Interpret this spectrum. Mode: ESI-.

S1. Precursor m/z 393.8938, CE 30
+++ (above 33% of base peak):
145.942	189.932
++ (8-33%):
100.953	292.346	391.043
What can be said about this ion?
Reads as inorganic or metal-containing ion. RT 0.1 min.

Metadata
Organism: Helicoverpa armigera
Acquired on: Thermo Fusion Tribrid Orbitrap
Treatment: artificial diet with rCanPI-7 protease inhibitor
Time: late response (48 h)
Medium: artificial diet
Material: whole larvae
Method: negative mode
Run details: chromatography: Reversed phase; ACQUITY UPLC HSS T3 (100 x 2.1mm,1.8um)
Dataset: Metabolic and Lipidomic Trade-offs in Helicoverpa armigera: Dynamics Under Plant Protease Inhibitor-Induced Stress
